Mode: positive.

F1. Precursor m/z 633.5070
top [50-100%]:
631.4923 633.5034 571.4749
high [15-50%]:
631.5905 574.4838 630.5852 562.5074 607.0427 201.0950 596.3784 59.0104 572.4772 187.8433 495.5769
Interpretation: Formula: undetermined. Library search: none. Eluted at 11.2 min.

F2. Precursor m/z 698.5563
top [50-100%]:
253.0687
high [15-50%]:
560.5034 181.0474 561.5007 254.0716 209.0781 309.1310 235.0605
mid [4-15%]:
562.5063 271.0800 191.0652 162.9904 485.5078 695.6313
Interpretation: Tentative composition C40H76NO8+. Eluted at 11.2 min.
Peak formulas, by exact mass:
- 235.0605 C12H11O5+
- 253.0687 C12H13O6+
- 271.0800 C12H15O7+
- 309.1310 C16H21O6+
- 485.5078 C35H65+
- 560.5034 C36H66NO3+

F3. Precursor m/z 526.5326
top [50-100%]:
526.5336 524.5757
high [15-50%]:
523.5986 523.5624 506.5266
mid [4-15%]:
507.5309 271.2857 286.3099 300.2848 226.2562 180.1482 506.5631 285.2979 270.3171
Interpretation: Losses from the precursor: HF to 506.5266. Formula: undetermined. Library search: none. Eluted at 11.2 min.

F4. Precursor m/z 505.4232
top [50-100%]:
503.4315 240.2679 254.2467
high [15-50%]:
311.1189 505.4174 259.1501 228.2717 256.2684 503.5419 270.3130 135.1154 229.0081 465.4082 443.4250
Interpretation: Formula: undetermined. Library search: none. Eluted at 11.2 min.

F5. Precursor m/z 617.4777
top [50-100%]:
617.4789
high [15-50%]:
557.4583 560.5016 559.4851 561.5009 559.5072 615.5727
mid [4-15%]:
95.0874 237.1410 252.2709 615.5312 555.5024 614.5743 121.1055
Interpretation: Losses from the precursor: C2H4O2 to 557.4583. Formula: undetermined. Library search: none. Eluted at 11.2 min.

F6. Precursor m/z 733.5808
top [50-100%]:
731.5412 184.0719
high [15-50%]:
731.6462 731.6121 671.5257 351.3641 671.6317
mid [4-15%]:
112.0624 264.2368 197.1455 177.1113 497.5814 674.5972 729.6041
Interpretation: Tentative composition C40H82N2O7P+. Eluted at 11.3 min.

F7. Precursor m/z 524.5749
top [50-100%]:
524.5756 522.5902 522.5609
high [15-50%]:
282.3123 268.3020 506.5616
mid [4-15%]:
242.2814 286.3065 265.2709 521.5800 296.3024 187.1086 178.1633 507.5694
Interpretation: Tentative composition C35H74NO+. This scan alone may not settle the call. Eluted at 11.5 min.

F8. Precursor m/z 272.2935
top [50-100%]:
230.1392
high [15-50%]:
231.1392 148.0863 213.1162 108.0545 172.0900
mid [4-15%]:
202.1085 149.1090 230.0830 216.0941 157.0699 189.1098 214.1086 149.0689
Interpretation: Formula: undetermined. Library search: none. Eluted at 11.7 min.

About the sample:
Species: Homo sapiens
Instrument: maXis
Material: cystic fibrosis sputum
Dose: pH 8.5
Clinical group: cystic fibrosis
Treatment: culture in medium at set pH
Dataset: WinCF pH Experiment Dec 2015
Tags: Cystic Fibrosis
MassIVE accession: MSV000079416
